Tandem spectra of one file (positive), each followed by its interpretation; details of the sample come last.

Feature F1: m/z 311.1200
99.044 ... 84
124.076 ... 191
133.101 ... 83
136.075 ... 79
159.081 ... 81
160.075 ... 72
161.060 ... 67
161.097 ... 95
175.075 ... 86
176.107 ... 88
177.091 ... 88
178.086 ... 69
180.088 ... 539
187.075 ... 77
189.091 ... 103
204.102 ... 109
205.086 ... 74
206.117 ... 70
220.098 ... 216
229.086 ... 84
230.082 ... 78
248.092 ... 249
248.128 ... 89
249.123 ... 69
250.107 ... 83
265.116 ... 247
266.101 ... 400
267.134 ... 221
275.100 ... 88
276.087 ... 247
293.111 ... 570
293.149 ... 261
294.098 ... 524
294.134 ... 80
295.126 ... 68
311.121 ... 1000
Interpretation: Neutral losses: H2O to 293.111, 2 H2O to 275.100, CH2O2 to 265.116. Low-mass fragments fit 133.101 C10H13+. No formula scored well. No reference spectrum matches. Observed at 121 s.

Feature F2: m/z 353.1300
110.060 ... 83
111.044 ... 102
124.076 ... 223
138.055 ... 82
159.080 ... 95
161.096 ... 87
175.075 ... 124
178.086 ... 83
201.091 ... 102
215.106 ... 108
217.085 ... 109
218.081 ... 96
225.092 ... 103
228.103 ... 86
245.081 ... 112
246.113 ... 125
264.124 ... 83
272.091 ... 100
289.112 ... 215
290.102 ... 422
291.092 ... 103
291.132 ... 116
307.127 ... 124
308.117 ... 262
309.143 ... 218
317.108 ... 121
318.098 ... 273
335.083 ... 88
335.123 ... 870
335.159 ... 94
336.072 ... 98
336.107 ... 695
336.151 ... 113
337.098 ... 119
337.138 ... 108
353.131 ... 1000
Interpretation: Neutral losses: 2 H2O to 317.108. Ion formula probably C17H19F2N2O4+. This scan alone may not settle the call. Observed at 124 s.

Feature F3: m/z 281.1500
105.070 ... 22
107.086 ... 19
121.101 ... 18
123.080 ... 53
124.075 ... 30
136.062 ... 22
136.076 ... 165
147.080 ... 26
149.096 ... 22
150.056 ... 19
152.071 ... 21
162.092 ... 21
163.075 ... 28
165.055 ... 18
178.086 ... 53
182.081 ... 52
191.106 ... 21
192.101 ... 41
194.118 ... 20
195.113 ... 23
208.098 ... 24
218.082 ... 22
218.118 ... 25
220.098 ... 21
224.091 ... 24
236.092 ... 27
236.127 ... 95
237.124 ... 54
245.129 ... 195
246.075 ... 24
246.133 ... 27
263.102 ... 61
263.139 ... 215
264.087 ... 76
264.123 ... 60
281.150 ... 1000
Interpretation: Neutral losses: NH3 to 264.123, H2O to 263.139, 2 H2O to 245.129, C2H7N to 236.092. Ion formula probably C14H21N2O4+. This scan alone may not settle the call. Observed at 124 s.

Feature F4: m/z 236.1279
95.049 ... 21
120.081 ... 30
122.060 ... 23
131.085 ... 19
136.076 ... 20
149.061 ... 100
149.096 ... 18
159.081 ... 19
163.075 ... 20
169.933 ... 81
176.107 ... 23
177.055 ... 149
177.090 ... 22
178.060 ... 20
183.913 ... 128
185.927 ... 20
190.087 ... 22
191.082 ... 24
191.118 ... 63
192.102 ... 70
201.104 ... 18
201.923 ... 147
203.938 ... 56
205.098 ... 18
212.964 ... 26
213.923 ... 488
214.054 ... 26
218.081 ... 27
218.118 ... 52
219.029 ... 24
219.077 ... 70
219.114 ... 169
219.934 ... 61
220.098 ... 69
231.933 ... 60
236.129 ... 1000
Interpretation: Neutral losses: H2O to 218.118, C3H9N to 177.055. Ion formula probably C13H18NO3+. The call may need more than this one scan. Observed at 126 s.

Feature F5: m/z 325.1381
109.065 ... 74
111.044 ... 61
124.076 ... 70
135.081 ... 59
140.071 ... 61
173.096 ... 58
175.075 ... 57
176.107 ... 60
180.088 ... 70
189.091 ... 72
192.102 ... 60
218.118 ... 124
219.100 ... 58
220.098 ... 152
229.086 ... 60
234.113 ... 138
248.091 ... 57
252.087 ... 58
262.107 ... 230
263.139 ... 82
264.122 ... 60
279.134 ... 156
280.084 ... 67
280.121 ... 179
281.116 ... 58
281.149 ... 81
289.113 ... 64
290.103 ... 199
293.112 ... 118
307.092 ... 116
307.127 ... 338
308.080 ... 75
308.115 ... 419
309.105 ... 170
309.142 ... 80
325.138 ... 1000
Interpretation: Neutral losses: H2O to 307.127, CH4O to 293.112, H2O + NH3 to 290.103, CH2O2 to 279.134. Fragment formulas: 308.115 C15H18NO6+, 307.127 C15H19N2O5+, 290.103 C15H16NO5+, 262.107 C14H16NO4+. Likely formula C15H20N2O6 ([M+H]+, ion C15H21N2O6+). Observed at 129 s.

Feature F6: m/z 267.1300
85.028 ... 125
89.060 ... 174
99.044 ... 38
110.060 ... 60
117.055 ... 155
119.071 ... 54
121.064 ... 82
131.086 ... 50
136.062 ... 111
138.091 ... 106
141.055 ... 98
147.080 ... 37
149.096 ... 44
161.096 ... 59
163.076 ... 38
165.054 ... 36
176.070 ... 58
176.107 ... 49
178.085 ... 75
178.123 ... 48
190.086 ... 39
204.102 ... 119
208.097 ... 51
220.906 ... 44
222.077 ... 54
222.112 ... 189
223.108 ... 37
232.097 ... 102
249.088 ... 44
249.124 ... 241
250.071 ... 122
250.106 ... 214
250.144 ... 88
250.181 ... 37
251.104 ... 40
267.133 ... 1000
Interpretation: Low-mass fragments fit 119.071 C5H11O3+, 117.055 C5H9O3+, 89.060 C4H9O2+, 85.028 C4H5O2+. Possible markers: 89.060 (polyethylene glycol unit). No formula scored well. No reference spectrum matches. Observed at 131 s.

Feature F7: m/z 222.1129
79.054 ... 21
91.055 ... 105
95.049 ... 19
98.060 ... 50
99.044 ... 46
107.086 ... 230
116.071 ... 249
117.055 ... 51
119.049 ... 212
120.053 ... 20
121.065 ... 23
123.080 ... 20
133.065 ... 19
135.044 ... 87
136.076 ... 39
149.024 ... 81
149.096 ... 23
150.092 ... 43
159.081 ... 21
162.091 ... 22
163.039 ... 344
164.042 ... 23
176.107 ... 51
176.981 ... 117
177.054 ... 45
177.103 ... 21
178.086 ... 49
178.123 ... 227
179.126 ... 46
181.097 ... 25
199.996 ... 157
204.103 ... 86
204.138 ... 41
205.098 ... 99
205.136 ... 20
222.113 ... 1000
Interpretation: Neutral losses: H2O to 204.103, CO2 to 178.123, CH2O2 to 176.107, C3H9N to 163.039. Fragments: 163.039 C9H7O3+, 116.071 C5H10NO2+. Likely formula C12H15NO3 ([M+H]+, ion C12H16NO3+). Observed at 131 s.

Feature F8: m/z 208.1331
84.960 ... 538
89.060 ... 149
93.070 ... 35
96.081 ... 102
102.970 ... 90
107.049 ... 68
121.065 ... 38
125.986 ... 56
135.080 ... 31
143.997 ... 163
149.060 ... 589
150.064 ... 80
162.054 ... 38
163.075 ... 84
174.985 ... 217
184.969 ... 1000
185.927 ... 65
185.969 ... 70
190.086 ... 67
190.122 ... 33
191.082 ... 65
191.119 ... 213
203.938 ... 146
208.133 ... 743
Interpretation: Neutral losses: C3H9N to 149.060. Ion formula probably C12H18NO2+. This scan alone may not settle the call. Some main peaks are unassigned, so the spectrum may be mixed. Observed at 132 s.

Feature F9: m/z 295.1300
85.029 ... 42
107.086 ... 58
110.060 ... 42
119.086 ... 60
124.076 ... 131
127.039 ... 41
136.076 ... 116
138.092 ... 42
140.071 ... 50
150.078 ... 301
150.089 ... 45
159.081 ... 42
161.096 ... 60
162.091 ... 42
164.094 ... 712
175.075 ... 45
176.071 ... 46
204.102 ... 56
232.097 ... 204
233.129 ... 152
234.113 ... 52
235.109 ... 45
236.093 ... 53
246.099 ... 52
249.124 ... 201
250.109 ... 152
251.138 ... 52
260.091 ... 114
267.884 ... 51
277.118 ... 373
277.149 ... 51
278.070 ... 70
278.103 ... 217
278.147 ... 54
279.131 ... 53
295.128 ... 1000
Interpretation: Probably not a sample metabolite as such: calcium adduct ion, CaC11H24N2O3Na+. Observed at 133 s.

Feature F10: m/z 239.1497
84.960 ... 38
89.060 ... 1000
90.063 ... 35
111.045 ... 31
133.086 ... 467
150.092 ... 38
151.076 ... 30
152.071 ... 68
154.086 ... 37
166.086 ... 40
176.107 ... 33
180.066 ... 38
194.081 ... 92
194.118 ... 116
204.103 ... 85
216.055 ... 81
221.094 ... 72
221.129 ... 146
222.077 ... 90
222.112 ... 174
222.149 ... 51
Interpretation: Fragments: 133.086 C6H13O3+, 89.060 C4H9O2+. [M+H]+ of C10H22O6; probably pentaethylene glycol, OCCOCCOCCOCCOCCO or a near isomer. Observed at 133 s.
Structure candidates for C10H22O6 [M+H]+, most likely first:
- 0.37 pentaethylene glycol, OCCOCCOCCOCCOCCO
- 0.63 something else

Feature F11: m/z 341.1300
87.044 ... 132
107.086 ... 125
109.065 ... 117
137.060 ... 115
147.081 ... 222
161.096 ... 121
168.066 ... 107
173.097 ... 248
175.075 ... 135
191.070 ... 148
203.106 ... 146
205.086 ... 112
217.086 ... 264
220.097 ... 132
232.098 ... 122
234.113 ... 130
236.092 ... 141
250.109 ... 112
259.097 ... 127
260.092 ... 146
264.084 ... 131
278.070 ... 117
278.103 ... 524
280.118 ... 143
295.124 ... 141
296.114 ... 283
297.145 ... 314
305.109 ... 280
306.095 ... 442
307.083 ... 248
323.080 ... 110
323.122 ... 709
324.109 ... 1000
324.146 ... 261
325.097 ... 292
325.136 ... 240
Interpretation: Reads as metal adduct ion. Observed at 135 s.

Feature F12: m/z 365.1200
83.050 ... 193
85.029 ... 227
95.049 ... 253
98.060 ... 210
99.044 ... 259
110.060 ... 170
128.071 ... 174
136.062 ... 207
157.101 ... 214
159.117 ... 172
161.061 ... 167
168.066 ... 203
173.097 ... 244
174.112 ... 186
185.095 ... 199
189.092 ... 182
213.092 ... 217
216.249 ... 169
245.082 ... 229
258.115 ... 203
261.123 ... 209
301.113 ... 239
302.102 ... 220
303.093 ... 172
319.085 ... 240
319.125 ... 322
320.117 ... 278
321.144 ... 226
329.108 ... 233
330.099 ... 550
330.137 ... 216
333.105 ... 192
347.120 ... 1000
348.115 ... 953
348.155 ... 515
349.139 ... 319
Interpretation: Low-mass fragments fit 159.117 C12H15+, 157.101 C12H13+, 85.029 C4H5O2+, 83.050 C5H7O+. No formula scored well. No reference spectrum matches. Observed at 135 s.

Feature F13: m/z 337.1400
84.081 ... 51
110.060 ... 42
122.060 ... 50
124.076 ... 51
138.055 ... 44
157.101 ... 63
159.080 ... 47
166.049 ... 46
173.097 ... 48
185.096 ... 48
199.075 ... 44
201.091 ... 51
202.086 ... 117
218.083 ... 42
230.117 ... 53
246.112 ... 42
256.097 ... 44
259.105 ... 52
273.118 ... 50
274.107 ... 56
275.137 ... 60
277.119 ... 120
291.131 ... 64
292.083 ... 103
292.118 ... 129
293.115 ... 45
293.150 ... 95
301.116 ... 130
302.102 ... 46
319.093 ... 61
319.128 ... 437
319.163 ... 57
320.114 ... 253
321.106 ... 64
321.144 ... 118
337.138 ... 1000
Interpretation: Neutral losses: NH3 to 320.114, H2O to 319.128, CH3NO to 292.118, C2H4O2 to 277.119. Ion formula probably C16H21N2O6+. This scan alone may not settle the call. Observed at 136 s.

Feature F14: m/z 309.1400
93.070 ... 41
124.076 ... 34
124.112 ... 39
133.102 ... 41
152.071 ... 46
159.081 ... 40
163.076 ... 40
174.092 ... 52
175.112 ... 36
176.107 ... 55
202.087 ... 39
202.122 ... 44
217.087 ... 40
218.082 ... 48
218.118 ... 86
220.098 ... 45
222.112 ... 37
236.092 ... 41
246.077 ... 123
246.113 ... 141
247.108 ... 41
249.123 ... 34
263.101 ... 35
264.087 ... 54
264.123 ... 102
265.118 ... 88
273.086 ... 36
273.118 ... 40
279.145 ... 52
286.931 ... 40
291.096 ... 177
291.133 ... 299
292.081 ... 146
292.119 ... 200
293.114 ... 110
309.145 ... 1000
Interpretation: Probably not a sample metabolite as such: calcium adduct ion, CaC12H29O4S+. Observed at 136 s.

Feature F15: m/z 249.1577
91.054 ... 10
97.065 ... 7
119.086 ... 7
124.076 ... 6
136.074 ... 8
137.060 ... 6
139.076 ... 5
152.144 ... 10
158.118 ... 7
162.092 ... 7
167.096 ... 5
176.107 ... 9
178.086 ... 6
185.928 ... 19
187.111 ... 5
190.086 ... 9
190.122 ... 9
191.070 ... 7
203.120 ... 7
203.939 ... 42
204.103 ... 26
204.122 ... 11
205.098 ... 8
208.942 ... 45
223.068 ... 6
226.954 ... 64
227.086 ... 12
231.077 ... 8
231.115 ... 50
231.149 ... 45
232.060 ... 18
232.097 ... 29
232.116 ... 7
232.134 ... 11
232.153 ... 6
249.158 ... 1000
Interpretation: Ion formula C12H22N2NaO2+; adduct and structure open. Another ion of the same compound would help confirm this. Observed at 138 s.

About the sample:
Source given for the study: environmental samples
MS platform: Q Exactive
Preparation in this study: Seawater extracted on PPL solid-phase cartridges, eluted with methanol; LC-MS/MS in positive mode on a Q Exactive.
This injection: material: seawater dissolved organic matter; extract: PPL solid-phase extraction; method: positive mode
Title: Marine DOM Hawaii K-Bay Survey
